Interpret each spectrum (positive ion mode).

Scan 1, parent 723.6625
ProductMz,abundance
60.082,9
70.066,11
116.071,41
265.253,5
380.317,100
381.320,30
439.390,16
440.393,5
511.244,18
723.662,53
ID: Candidate ion formulas, none certain: C44H87N2O5+, score 0.72. If C44H87N2O5+: fragment formulas: 439.390 C26H51N2O3+, 380.317 C23H42NO3+, 265.253 C18H33O+, 116.071 C5H10NO2+, 70.066 C4H8N+, 60.082 C3H10N+. Retention 519 s.

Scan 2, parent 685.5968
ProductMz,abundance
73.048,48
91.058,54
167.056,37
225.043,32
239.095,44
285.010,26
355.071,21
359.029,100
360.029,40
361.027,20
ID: Reads as siloxane background ion. Retention 511 s.

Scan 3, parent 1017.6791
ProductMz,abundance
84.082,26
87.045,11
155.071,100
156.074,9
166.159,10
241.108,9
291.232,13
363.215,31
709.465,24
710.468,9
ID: Small ions: 166.159 C11H20N+, 87.045 C4H7O2+, 84.082 C5H10N+. Retention 512 s.

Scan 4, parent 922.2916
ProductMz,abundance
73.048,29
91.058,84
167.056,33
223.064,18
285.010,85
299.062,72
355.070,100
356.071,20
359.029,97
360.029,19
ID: Reads as siloxane background ion. Retention 513 s.

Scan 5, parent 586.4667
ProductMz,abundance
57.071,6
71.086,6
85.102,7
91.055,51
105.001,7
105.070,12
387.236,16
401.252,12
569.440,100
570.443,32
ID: Small ions: 105.070 C8H9+, 91.055 C7H7+, 85.102 C6H13+, 71.086 C5H11+. Retention 518 s.

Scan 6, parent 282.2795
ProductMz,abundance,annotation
80.949,1,
81.071,1,C6H9+
82.946,1,
89.061,2,
95.086,1,C7H11+
97.102,1,C7H13+
109.102,1,C8H13+
121.065,1,
121.102,1,C9H13+
282.279,100,C18H36NO+ precursor
ID: Composition C18H36NO+; not identified further. Retention 510 s.

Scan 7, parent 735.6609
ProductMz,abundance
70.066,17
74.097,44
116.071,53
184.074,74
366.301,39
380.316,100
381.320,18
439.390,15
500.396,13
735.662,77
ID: Small ions: 116.071 C5H10NO2+, 74.097 C4H12N+, 70.066 C4H8N+. Retention 510 s.

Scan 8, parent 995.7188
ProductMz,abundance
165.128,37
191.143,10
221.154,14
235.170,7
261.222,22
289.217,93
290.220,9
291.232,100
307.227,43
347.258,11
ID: Unassigned. Retention 510 s.

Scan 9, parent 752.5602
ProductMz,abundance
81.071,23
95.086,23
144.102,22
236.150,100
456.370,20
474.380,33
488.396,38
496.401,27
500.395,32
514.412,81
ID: Best ion formula, uncertain: C43H79NO7P+. Retention 514 s.

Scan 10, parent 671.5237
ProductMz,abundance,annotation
69.034,12,C4H5O+
71.087,1,C5H11+
98.105,5,
109.102,2,C8H13+
155.070,6,C8H11O3+
331.225,5,C19H32NaO3+
341.305,2,
387.299,3,
388.299,1,
671.523,100,C40H72NaO6+ precursor
ID: Best ion formula, uncertain: C40H72NaO6+. Retention 523 s.

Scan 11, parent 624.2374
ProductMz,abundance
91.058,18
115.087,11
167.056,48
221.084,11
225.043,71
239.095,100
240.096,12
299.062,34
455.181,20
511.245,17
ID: Reads as siloxane background ion. Retention 517 s.

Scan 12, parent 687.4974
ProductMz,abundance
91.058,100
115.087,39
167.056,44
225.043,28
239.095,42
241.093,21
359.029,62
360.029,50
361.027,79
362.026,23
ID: Best ion formula, uncertain: C40H72KO6+. This ion alone may not settle the call. Retention 524 s.

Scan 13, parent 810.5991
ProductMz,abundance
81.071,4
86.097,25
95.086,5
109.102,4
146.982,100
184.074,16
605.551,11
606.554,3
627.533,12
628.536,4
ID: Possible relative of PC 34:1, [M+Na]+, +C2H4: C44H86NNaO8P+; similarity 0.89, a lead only. Small ions: 95.086 C7H11+, 86.097 C5H12N+. Retention 517 s.

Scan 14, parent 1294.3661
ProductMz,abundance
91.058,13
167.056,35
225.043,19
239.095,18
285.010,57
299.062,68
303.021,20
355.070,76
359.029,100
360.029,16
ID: Reads as siloxane background ion. Retention 515 s.

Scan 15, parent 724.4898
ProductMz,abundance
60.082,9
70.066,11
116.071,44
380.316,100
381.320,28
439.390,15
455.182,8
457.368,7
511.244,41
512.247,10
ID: Small ions: 116.071 C5H10NO2+, 70.066 C4H8N+, 60.082 C3H10N+. Retention 518 s.

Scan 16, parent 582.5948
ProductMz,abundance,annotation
57.071,3,
91.055,3,
281.296,34,C18H37N2+
282.279,100,C18H36NO+
283.284,14,
298.275,14,C18H36NO2+
299.306,34,C18H39N2O+
300.310,5,
310.313,3,
326.306,13,C20H40NO2+
ID: Best ion formula, uncertain: C36H76N3O2+. This ion alone may not settle the call. Retention 517 s.

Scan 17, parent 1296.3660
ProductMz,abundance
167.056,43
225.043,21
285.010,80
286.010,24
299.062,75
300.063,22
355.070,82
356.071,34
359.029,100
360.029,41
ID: Reads as siloxane background ion. Retention 516 s.

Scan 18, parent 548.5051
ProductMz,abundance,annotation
57.071,7,C4H9+
71.086,7,C5H11+
85.102,5,C6H13+
107.050,98,C7H7O+
108.053,4,
149.060,100,C9H9O2+
150.063,5,
163.112,10,C11H15O+
167.071,16,C9H11O3+
264.269,22,C18H34N+
ID: Best ion formula, uncertain: C35H66NO3+. Retention 524 s.

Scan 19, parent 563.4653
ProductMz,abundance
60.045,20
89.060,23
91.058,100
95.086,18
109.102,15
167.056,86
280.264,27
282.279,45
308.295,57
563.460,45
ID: Best ion formula, uncertain: C33H64NaO5+. Some main peaks are unassigned, so the spectrum may be mixed. Retention 511 s.

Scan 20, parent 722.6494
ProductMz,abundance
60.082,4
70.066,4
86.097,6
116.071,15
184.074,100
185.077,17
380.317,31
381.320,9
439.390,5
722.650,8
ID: Small ions: 116.071 C5H10NO2+, 86.097 C5H12N+. Retention 514 s.

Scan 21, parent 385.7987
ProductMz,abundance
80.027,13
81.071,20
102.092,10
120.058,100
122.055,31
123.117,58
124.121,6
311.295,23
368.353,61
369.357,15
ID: Small ions: 102.092 C5H12NO+, 81.071 C6H9+. Retention 523 s.

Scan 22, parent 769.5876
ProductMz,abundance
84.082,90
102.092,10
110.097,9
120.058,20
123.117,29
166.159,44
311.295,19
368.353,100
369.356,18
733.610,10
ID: Small ions: 166.159 C11H20N+, 110.097 C7H12N+, 102.092 C5H12NO+, 84.082 C5H10N+. Retention 520 s.

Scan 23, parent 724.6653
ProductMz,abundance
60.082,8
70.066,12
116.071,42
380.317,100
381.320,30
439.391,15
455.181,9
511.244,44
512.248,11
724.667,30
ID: Small ions: 116.071 C5H10NO2+, 70.066 C4H8N+, 60.082 C3H10N+. Retention 518 s.

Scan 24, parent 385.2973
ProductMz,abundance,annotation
80.027,12,C5H4O+•
81.071,19,C6H9+
95.086,7,C7H11+
102.092,10,
120.058,100,C8H8O+•
122.055,22,
123.117,57,
311.295,25,C20H39O2+ (loss of C2H2O3)
368.353,57,
369.356,12,
ID: Best ion formula, uncertain: C22H41O5+. The call may need more than this one scan. Retention 521 s.
Chance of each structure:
Span 40, CCCCCCCCCCCCCCCC(=O)OCC(O)C1OCC(O)C1O as [M+H-H2O]+ 34%
CCCCCCCCCCCCCCCC(=O)OC1COC2C(O)COC12 as [M+H]+ 10%
something else 56%

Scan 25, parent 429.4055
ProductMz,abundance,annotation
91.058,98,
97.102,44,C7H13+
116.071,74,C5H10NO2+
158.082,34,C7H12NO3+
167.056,61,
303.306,33,C22H39+
321.316,44,C22H41O+
338.342,100,C22H44NO+ (loss of C3H9NO2)
359.030,80,
370.295,40,
ID: Best ion formula, uncertain: C25H53N2O3+. This scan alone may not settle the call. Retention 512 s.

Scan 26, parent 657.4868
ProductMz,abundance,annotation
57.071,18,C4H9+
71.086,18,C5H11+
81.070,17,C6H9+
95.086,21,C7H11+
109.102,19,C8H13+
236.150,17,
283.262,17,
311.295,100,C20H39O2+
312.298,19,
418.282,21,
ID: Best ion formula, uncertain: C39H70KO5+. Retention 514 s.

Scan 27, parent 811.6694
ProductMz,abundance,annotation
86.097,16,C5H12N+
95.086,3,
125.000,3,
146.982,49,
184.074,100,C5H15NO4P+
185.077,3,
605.552,5,
606.554,2,
627.533,5,
628.537,3,
ID: Probably SM 42:3;O2, C47H91N2O6P, as [M+H]+. Retention 521 s.

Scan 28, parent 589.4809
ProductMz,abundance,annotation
57.071,13,C4H9+
71.086,13,C5H11+
81.071,13,C6H9+
83.086,16,C6H11+
95.086,21,C7H11+
97.102,15,C7H13+
105.001,21,
109.102,13,C8H13+
304.300,29,
589.480,100,C35H66NaO5+ precursor
ID: Best ion formula, uncertain: C35H66NaO5+. Class: Glycerolipids. Retention 510 s.

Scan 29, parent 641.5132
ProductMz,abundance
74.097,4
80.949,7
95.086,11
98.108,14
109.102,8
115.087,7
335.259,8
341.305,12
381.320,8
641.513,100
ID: Small ions: 115.087 C5H11N2O+, 109.102 C8H13+, 95.086 C7H11+, 74.097 C4H12N+. Retention 523 s.

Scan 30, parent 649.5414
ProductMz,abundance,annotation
57.071,9,C4H9+
71.086,13,C5H11+
81.071,9,C6H9+
85.102,9,C6H13+
95.086,13,C7H11+
165.128,18,C11H17O+
235.170,12,C15H23O2+
291.232,100,C19H31O2+
292.236,13,
341.305,25,C21H41O3+
ID: Best ion formula, uncertain: C40H73O6+. Retention 523 s.

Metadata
MS platform: Q Exactive Plus
Run type: pooled QC
Project: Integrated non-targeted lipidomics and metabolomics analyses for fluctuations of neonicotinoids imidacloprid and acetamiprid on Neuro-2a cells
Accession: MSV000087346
